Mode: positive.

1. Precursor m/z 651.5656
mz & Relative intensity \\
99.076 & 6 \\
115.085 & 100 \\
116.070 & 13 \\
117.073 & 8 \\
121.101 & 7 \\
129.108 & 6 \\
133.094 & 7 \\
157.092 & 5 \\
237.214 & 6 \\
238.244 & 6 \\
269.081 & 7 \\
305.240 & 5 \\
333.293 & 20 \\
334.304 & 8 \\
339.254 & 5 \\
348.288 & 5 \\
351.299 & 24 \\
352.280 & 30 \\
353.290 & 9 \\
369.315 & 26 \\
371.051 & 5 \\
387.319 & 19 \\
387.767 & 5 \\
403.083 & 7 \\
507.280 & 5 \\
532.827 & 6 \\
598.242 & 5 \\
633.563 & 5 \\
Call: Ion formula probably C39H75N2O5+. Estimated probability 0.60. Elutes at 7.2 min.
Possible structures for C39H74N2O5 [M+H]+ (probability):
- 0.19 CCCCCCCCC=CCCCCCCCC(=O)OC(CCCCCCCC)CCCCCCC(=O)NC(CCCN)C(=O)O
- 0.05 CCCCCCCCC=CCCCC(CCCCCCCC(=O)NC(CCCN)C(=O)O)OC(=O)CCCCCCCCCCC
- 0.76 none of these
Peak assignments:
- 387.319 = C21H43N2O4+
- 351.299 = C21H39N2O2+
- 348.288 = C22H38NO2+
- 339.254 = C20H35O4+
- 121.101 = C9H13+
- 116.070 = C5H10NO2+
- 115.085 = C5H11N2O+

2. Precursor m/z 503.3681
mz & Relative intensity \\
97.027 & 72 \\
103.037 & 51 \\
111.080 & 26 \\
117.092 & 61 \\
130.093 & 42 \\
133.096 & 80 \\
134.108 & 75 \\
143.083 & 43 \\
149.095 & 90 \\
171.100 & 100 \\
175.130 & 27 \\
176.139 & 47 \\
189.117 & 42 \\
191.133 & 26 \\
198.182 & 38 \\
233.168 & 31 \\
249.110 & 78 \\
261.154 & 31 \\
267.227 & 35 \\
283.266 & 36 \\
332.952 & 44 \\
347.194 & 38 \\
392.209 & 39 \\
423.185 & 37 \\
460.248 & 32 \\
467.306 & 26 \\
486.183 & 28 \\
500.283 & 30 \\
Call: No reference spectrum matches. Formula: undetermined. Small ions: 133.096 C5H13N2O2+, 117.092 C6H13O2+, 103.037 C4H7O3+. Elutes at 7.0 min.

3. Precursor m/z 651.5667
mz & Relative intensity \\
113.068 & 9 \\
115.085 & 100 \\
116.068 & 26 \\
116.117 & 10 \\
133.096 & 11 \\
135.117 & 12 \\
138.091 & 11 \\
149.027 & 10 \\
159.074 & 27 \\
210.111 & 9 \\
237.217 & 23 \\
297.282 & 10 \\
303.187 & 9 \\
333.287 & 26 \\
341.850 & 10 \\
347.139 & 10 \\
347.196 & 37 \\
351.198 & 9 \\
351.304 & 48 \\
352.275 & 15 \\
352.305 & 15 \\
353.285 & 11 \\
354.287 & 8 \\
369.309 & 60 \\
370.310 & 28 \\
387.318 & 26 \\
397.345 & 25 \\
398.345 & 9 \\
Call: Ion formula probably C39H75N2O5+. Elutes at 7.1 min.

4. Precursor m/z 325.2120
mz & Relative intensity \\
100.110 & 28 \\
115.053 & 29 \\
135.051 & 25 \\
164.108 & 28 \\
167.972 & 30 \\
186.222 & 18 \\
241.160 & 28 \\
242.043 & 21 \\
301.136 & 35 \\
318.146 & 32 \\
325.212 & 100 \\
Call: Ion formula probably C20H30NaO2+. Another ion of the same compound would help confirm this. Some main peaks are unassigned, so the spectrum may be mixed. Elutes at 6.9 min.

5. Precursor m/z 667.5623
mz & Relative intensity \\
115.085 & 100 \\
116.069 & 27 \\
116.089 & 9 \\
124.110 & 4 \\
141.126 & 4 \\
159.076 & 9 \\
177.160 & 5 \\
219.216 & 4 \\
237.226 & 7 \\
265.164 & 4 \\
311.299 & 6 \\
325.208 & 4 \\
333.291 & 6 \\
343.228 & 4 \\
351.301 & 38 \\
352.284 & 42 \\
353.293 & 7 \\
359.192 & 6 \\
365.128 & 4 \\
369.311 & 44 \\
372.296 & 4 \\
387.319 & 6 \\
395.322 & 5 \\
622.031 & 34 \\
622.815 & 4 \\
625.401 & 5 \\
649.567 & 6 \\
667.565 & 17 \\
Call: Likely formula C39H74N2O6 ([M+H]+, ion C39H75N2O6+). Likely class: Carboxylic acids and derivatives. Estimated probability 0.81. Elutes at 7.2 min.
Peak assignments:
- 667.565 = precursor
- 387.319 = C21H43N2O4+
- 369.311 = C21H41N2O3+
- 353.293 = C24H37N2+
- 352.284 = C21H38NO3+
- 333.291 = C21H37N2O+
- 177.160 = C8H21N2O2+
- 159.076 = C6H11N2O3+
- 141.126 = C9H17O+
- 116.069 = C5H10NO2+
- 115.085 = C5H11N2O+

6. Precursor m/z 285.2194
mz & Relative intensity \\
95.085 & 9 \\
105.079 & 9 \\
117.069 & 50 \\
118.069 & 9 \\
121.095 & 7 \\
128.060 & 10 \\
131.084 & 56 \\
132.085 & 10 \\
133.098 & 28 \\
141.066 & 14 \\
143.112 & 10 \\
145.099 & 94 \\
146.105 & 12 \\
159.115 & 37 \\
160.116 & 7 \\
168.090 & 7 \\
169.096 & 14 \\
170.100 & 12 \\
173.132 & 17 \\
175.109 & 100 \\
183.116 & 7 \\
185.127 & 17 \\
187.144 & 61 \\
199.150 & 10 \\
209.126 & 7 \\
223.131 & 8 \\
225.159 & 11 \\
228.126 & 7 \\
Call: Composition C20H29O+; not identified further. A better scan would help confirm this. Some main peaks are unassigned, so the spectrum may be mixed. Elutes at 7.0 min.

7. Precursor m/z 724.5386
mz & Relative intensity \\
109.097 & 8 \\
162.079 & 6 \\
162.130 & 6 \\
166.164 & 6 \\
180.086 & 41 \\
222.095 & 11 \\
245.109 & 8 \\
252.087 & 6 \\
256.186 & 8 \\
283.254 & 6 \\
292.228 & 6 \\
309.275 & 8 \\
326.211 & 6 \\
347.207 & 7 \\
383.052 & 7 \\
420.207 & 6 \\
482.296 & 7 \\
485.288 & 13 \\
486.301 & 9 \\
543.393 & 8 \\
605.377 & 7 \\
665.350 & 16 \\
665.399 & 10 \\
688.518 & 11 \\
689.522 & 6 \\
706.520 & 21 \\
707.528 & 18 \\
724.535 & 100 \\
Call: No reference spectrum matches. Formula: undetermined. Mass differences fit 2 H2O to 688.518. Elutes at 7.0 min.

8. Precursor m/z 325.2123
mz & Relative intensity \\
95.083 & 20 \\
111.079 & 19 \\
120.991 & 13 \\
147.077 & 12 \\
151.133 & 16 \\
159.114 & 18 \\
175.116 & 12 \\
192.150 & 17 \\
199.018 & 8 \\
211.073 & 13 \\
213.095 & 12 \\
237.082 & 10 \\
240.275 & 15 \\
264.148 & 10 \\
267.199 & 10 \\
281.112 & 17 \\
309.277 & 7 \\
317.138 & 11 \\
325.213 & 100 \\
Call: Composition C20H30NaO2+; not identified further. Another ion of the same compound would help confirm this. Elutes at 7.0 min.

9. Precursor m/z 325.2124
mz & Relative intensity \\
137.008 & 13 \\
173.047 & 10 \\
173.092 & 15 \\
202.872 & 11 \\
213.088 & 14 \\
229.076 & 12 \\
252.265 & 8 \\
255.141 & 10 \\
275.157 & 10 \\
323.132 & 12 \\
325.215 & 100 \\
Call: Composition C20H30NaO2+; not identified further. Another ion of the same compound would help confirm this. Elutes at 6.8 min.

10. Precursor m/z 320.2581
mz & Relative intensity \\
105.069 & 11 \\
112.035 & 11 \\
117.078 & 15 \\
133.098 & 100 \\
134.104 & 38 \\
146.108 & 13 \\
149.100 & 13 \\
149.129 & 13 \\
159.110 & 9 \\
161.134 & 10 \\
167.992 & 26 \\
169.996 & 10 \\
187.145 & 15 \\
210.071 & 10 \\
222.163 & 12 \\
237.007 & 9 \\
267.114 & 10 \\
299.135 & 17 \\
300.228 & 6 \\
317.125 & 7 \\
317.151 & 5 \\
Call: Ion formula probably C20H34NO2+. Some main peaks are unassigned, so the spectrum may be mixed. Elutes at 6.9 min.

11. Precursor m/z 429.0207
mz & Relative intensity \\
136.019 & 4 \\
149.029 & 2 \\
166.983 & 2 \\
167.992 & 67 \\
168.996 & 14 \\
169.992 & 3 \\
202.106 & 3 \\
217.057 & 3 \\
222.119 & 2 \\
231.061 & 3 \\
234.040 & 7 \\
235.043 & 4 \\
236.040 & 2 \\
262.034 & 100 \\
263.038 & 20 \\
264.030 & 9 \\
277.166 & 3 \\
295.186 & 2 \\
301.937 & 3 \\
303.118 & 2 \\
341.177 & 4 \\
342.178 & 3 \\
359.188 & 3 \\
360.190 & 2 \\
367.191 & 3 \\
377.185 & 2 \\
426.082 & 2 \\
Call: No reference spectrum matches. Candidate ion formulas, none certain: C10H15N4O11P2+, score 0.18. Elutes at 6.9 min.

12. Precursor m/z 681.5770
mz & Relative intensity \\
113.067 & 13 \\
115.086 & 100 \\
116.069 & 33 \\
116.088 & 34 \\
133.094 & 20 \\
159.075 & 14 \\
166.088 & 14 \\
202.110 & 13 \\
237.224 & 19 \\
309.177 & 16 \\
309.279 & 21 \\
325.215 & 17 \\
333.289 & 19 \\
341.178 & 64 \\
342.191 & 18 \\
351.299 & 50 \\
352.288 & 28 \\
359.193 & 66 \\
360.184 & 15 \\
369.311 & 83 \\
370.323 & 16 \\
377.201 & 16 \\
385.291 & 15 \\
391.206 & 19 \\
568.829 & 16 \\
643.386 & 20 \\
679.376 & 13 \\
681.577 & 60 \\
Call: Ion formula probably C40H77N2O6+. Elutes at 7.0 min.

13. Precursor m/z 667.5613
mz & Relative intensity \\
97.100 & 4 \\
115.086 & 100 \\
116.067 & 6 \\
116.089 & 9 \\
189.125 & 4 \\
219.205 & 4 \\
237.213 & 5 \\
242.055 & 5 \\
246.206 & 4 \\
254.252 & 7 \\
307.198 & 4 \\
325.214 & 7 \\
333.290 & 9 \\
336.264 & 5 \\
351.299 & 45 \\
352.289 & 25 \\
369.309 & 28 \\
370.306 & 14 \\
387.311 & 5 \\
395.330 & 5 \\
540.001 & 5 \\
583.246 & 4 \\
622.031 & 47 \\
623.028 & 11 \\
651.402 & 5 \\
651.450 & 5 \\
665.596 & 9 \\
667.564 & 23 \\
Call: Likely formula C39H74N2O6 ([M+H]+, ion C39H75N2O6+). Likely class: Carboxylic acids and derivatives. A better scan would help confirm this. Estimated probability 0.78. Elutes at 7.2 min.
Peak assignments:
- 667.564 = precursor
- 387.311 = C22H43O5+
- 369.309 = C21H41N2O3+
- 351.299 = C21H39N2O2+
- 333.290 = C21H37N2O+
- 246.206 = C13H28NO3+
- 219.205 = C11H27N2O2+
- 115.086 = C5H11N2O+
- 97.100 = C7H13+

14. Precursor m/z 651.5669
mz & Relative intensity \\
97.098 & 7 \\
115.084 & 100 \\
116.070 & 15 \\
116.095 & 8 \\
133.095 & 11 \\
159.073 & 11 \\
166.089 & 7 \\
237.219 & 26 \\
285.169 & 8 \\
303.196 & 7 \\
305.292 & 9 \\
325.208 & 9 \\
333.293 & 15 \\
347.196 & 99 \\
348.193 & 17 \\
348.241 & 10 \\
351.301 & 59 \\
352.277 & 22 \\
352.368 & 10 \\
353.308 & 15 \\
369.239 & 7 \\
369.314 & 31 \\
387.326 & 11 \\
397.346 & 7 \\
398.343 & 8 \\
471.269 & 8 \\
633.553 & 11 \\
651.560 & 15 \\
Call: Ion formula probably C39H75N2O5+. Elutes at 7.1 min.

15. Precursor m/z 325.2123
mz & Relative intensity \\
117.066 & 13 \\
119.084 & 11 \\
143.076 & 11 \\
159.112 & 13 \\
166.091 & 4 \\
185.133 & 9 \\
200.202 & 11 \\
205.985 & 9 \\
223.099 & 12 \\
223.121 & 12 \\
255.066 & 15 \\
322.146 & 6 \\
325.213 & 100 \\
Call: Composition C20H30NaO2+; not identified further. Another ion of the same compound would help confirm this. Elutes at 7.0 min.

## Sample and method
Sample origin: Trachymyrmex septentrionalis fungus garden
MS platform: maXis
Study design: Fungus gardens of the ant Trachymyrmex septentrionalis were extracted and profiled by LC-MS/MS for metabolomics. Samples are numbered fungus garden extracts with no explicit treatment groups, alongside methanol blanks and standard mixes.
This injection: material: fungus garden; extract: DCM:MeOH 2:1; method: C18 UHPLC, maXis Q-TOF ESI
Dataset: 20180213 NSF FGA metadata MassIVE
